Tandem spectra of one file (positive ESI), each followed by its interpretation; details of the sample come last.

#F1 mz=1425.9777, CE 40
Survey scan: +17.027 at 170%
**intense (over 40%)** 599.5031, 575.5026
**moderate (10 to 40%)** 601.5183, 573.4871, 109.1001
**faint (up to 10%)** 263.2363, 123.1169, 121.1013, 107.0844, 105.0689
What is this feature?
Ion formula probably C79H143O17P2+. Another ion of the same compound would help confirm this. Some main peaks are unassigned, so the spectrum may be mixed. RT 914 s.

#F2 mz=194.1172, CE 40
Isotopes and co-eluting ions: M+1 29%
**intense (over 40%)** 194.1172 [C11H16NO2+ precursor], 135.0440 [C8H7O2+ (C3H9N lost)]
**moderate (10 to 40%)** 107.0495 [C7H7O+ (C4H9NO lost)], 58.0660 [C3H8N+ (C8H8O2 lost)]
**faint (up to 10%)** 176.1070 [C11H14NO+ (H2O lost)], 152.1062, 152.0703 [C8H10NO2+ (C3H6 lost)], 149.0594 [C9H9O2+ (C2H7N lost)], 148.1123 [C10H14N+ (CH2O2 lost)], 134.0962 [C9H12N+ (C2H4O2 lost)], 133.0648 [C9H9O+ (C2H7NO lost)], 105.0703 [C8H9+ (C3H7NO2 lost)], 51.9576
What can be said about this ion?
[M]+ of C11H16NO2; best candidate, uncertain: (4-carboxyphenyl)methyl-trimethylazanium, C[N+](C)(C)Cc1ccc(C(=O)O)cc1. RT 911 s.
Structure candidates for C11H16NO2 [M]+, most likely first: (4-carboxyphenyl)methyl-trimethylazanium, C[N+](C)(C)Cc1ccc(C(=O)O)cc1 (0.55) | (3-carboxyphenyl)methyl-trimethylazanium, C[N+](C)(C)Cc1cccc(C(=O)O)c1 (0.06) | none of these (0.39)

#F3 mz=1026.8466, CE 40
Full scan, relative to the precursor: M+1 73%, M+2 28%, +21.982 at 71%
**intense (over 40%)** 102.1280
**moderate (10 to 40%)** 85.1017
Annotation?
Low-mass fragments fit 102.1280 C6H16N+, 85.1017 C6H13+. No formula scored well. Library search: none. RT 906 s.

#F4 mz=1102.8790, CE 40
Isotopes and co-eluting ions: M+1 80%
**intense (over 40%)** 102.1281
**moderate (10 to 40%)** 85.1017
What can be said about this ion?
Low-mass fragments fit 102.1281 C6H16N+, 85.1017 C6H13+. No formula scored well. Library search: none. RT 910 s.

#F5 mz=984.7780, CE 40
**intense (over 40%)** 88.1123 [C5H14N+]
**moderate (10 to 40%)** 406.0545, 389.9585, 303.2307 [C18H32NaO2+], 204.9618, 93.0895, 91.0546 [C7H7+], 81.0704 [C6H9+], 69.0914
Identity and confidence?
Ion formula probably C58H107NNaO9+. Another ion of the same compound would help confirm this. The spectrum may be mixed. RT 906 s.

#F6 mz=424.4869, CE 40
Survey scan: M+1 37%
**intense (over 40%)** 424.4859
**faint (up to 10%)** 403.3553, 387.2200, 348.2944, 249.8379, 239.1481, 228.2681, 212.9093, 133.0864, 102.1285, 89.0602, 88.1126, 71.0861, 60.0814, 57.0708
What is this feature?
Low-mass fragments fit 102.1285 C6H16N+, 89.0602 C4H9O2+, 88.1126 C5H14N+, 71.0861 C5H11+, 60.0814 C3H10N+, 57.0708 C4H9+. Commonly read as 89.0602 (polyethylene glycol unit), though other structures fit. No formula scored well. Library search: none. RT 911 s.

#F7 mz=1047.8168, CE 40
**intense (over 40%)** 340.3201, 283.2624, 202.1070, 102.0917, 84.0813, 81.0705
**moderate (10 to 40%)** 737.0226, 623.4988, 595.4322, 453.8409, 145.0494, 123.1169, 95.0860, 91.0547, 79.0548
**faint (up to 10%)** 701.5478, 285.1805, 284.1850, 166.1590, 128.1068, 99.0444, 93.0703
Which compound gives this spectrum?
Low-mass fragments fit 166.1590 C11H20N+, 123.1169 C9H15+, 95.0860 C7H11+, 93.0703 C7H9+, 91.0547 C7H7+, 84.0813 C5H10N+, 81.0705 C6H9+, 79.0548 C6H7+. Commonly read as 84.0813 (lysine or pipecolate immonium), though other structures fit. No formula scored well. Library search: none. The spectrum may be mixed. RT 909 s.

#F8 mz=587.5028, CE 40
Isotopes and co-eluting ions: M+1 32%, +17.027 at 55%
**intense (over 40%)** 587.5015 [C38H67O4+ precursor], 95.0859 [C7H11+], 81.0704 [C6H9+], 67.0550 [C5H7+]
**moderate (10 to 40%)** 135.1167 [C10H15+], 121.1010 [C9H13+], 109.1013 [C8H13+], 107.0858 [C8H11+], 93.0702 [C7H9+], 91.0546 [C7H7+], 83.0860 [C6H11+], 79.0548 [C6H7+], 69.0706 [C5H9+], 55.0551 [C4H7+]
**faint (up to 10%)** 251.2362 [C17H31O+], 123.1171 [C9H15+], 105.0700 [C8H9+], 97.1014 [C7H13+], 88.1126, 65.0393 [C5H5+], 59.0611, 57.0708 [C4H9+]
What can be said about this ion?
Ion C38H67O4+, likely [M+H-H2O]+ of C38H68O5; structure open. RT 907 s.

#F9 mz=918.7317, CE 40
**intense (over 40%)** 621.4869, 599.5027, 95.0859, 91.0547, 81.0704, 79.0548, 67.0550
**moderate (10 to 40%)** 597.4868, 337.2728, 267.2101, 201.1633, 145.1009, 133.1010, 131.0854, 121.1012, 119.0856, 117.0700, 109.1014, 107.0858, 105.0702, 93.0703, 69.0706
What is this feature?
Low-mass fragments fit 145.1009 C11H13+, 133.1010 C10H13+, 131.0854 C10H11+, 121.1012 C9H13+, 119.0856 C9H11+, 117.0700 C9H9+, 109.1014 C8H13+, 107.0858 C8H11+, 105.0702 C8H9+, 95.0859 C7H11+, 93.0703 C7H9+, 91.0547 C7H7+, 81.0704 C6H9+, 79.0548 C6H7+, 69.0706 C5H9+, 67.0550 C5H7+. Commonly read as 91.0547 (benzyl or tropylium), though other structures fit. No formula scored well. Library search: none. The spectrum may be mixed. RT 913 s.

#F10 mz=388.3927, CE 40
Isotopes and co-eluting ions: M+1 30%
**intense (over 40%)** 388.3929 [C27H50N+ precursor], 91.0547 [C7H7+]
**moderate (10 to 40%)** 296.3303 [C20H42N+ (C7H8 lost)], 119.0856 [C9H11+], 88.1126 [C5H14N+], 58.0660 [C3H8N+]
**faint (up to 10%)** 102.1280 [C6H16N+], 89.0601, 60.0815 [C3H10N+]
Identity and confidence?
Likely N-Benzyldimethylstearyl ammonium, CCCCCCCCCCCCCCCCCC[N+](C)(C)Cc1ccccc1 or a close isomer (C27H50N, [M]+). Likely class: Benzene and substituted derivatives. RT 908 s.
Structure candidates for C27H50N [M]+, most likely first: N-Benzyldimethylstearyl ammonium, CCCCCCCCCCCCCCCCCC[N+](C)(C)Cc1ccccc1 (0.80) | hexadecyl-dimethyl-(1-phenylpropan-2-yl)azanium, CCCCCCCCCCCCCCCC[N+](C)(C)C(C)Cc1ccccc1 (0.12) | none of these (0.08)

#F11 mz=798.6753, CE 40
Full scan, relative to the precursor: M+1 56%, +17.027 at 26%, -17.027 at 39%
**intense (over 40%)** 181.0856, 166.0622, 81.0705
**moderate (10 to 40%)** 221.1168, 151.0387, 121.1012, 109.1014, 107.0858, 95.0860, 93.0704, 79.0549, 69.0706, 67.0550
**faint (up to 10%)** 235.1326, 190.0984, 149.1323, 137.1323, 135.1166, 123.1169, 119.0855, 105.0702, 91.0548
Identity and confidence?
Low-mass fragments fit 149.1323 C11H17+, 137.1323 C10H17+, 135.1166 C10H15+, 123.1169 C9H15+, 121.1012 C9H13+, 119.0855 C9H11+, 109.1014 C8H13+, 107.0858 C8H11+, 105.0702 C8H9+, 95.0860 C7H11+, 93.0704 C7H9+, 91.0548 C7H7+, 81.0705 C6H9+, 79.0549 C6H7+, 69.0706 C5H9+, 67.0550 C5H7+. No formula scored well. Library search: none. RT 908 s.

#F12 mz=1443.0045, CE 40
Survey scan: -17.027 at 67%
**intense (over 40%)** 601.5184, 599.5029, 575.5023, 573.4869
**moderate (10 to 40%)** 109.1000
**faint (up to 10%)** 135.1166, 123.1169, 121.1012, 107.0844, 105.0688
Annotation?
Ion formula probably C79H146NO17P2+. Some main peaks are unassigned, so the spectrum may be mixed. RT 912 s.

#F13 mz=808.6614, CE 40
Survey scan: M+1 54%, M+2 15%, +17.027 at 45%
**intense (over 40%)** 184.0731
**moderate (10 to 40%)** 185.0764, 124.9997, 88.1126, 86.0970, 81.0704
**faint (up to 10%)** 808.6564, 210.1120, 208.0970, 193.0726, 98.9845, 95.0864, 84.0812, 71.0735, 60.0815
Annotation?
Low-mass fragments fit 88.1126 C5H14N+, 86.0970 C5H12N+, 81.0704 C6H9+, 60.0815 C3H10N+. No formula scored well. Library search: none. RT 911 s.

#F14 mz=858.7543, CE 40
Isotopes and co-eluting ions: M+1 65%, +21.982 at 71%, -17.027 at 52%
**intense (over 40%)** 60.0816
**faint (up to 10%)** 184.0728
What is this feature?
Ion formula probably C54H100NO6+. The call may need more than this one scan. RT 911 s.

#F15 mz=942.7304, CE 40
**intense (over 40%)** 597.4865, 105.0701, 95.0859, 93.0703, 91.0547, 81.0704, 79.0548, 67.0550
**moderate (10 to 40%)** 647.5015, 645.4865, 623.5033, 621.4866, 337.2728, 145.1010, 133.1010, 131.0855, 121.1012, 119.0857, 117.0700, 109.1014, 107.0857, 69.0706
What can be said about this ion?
Low-mass fragments fit 145.1010 C11H13+, 133.1010 C10H13+, 131.0855 C10H11+, 121.1012 C9H13+, 119.0857 C9H11+, 117.0700 C9H9+, 109.1014 C8H13+, 107.0857 C8H11+, 105.0701 C8H9+, 95.0859 C7H11+, 93.0703 C7H9+, 91.0547 C7H7+, 81.0704 C6H9+, 79.0548 C6H7+, 69.0706 C5H9+, 67.0550 C5H7+. Commonly read as 91.0547 (benzyl or tropylium), though other structures fit. No formula scored well. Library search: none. The spectrum may be mixed. RT 908 s.

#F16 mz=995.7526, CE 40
**intense (over 40%)** 650.5125, 649.5092 [C45H70K+], 648.5053 [C45H69K+•], 105.0702 [C8H9+], 95.0859 [C7H11+], 93.0703 [C7H9+], 91.0546 [C7H7+], 81.0704 [C6H9+], 79.0548 [C6H7+]
**moderate (10 to 40%)** 145.1010 [C11H13+], 133.1010 [C10H13+], 131.0855 [C10H11+], 129.0703 [C10H9+], 121.1011 [C9H13+], 119.0855 [C9H11+], 117.0701 [C9H9+], 109.1014 [C8H13+], 107.0857 [C8H11+], 96.0893, 92.0580, 82.0737, 80.0582
What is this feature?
Ion formula probably C63H104KO6+. The spectrum may be mixed. RT 907 s.

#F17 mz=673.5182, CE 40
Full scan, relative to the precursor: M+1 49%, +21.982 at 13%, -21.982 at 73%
**intense (over 40%)** 673.5186 [C45H69O4+ precursor], 105.0700 [C8H9+], 93.0703 [C7H9+], 91.0548 [C7H7+], 81.0704 [C6H9+], 79.0549 [C6H7+], 67.0550 [C5H7+]
**moderate (10 to 40%)** 163.1481 [C12H19+], 145.1012 [C11H13+], 143.0855 [C11H11+], 131.0855 [C10H11+], 121.1016 [C9H13+], 119.0856 [C9H11+], 117.0701 [C9H9+], 109.1019 [C8H13+], 107.0857 [C8H11+], 95.0857 [C7H11+], 88.1124, 69.0706 [C5H9+], 55.0550 [C4H7+], 53.0395 [C4H5+]
**faint (up to 10%)** 147.1169 [C11H15+]
What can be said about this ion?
Ion formula probably C45H69O4+. RT 909 s.

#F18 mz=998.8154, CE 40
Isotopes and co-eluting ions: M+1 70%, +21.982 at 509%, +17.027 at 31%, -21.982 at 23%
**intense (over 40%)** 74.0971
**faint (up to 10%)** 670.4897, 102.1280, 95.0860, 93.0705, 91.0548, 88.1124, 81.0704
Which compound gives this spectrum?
Low-mass fragments fit 91.0548 C7H7+, 88.1124 C5H14N+, 81.0704 C6H9+, 74.0971 C4H12N+. No formula scored well. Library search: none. RT 906 s.

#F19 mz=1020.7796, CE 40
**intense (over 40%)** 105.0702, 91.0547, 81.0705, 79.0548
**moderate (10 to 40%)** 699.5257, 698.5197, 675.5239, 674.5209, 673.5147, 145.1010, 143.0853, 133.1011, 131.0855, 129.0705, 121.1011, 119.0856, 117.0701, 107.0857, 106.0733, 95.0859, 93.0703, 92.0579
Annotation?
Low-mass fragments fit 145.1010 C11H13+, 143.0853 C11H11+, 133.1011 C10H13+, 131.0855 C10H11+, 129.0705 C10H9+, 121.1011 C9H13+, 119.0856 C9H11+, 117.0701 C9H9+, 107.0857 C8H11+, 105.0702 C8H9+, 95.0859 C7H11+, 93.0703 C7H9+, 91.0547 C7H7+, 81.0705 C6H9+, 79.0548 C6H7+. Commonly read as 91.0547 (benzyl or tropylium), though other structures fit. No formula scored well. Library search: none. The spectrum may be mixed. RT 907 s.

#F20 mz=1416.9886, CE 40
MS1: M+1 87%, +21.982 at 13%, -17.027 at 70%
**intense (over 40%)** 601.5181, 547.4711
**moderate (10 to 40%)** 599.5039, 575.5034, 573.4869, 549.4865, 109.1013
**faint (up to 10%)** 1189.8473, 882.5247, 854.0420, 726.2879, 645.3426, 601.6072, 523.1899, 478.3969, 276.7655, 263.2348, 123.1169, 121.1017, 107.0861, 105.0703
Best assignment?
Ion formula probably C77H144NO17P2+. Some main peaks are unassigned, so the spectrum may be mixed. RT 913 s.

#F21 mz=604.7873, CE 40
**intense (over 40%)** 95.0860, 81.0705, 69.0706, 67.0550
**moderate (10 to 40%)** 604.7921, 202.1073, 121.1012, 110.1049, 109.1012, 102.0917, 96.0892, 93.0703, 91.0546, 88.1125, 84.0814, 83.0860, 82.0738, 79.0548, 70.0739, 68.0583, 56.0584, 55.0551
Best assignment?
Low-mass fragments fit 121.1012 C9H13+, 109.1012 C8H13+, 95.0860 C7H11+, 93.0703 C7H9+, 91.0546 C7H7+, 88.1125 C5H14N+, 84.0814 C5H10N+, 83.0860 C6H11+, 81.0705 C6H9+, 79.0548 C6H7+, 69.0706 C5H9+, 67.0550 C5H7+, 55.0551 C4H7+. Commonly read as 84.0814 (lysine or pipecolate immonium), though other structures fit. No formula scored well. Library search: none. The spectrum may be mixed. RT 913 s.

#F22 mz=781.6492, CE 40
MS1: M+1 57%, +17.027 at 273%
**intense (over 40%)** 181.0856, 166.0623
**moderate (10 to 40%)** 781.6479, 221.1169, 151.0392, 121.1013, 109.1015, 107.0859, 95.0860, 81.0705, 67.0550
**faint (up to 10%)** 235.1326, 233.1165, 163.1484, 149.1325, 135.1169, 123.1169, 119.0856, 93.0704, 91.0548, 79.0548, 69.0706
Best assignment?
Low-mass fragments fit 163.1484 C12H19+, 149.1325 C11H17+, 135.1169 C10H15+, 123.1169 C9H15+, 121.1013 C9H13+, 119.0856 C9H11+, 109.1015 C8H13+, 107.0859 C8H11+, 95.0860 C7H11+, 93.0704 C7H9+, 91.0548 C7H7+, 81.0705 C6H9+, 79.0548 C6H7+, 69.0706 C5H9+, 67.0550 C5H7+. No formula scored well. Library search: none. RT 910 s.

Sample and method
Organism: Mus musculus
Mass spectrometer: Thermo Q Exactive Plus Orbitrap
Study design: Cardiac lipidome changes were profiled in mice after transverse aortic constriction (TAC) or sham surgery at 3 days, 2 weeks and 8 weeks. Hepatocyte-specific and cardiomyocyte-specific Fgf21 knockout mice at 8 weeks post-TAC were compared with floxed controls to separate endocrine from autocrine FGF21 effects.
Time: 2 weeks post-surgery
Method: positive ion mode, reversed phase C18
Treatment: sham surgery (control)
Genotype: Fgf21 floxed control (wild type)
Material: heart
Data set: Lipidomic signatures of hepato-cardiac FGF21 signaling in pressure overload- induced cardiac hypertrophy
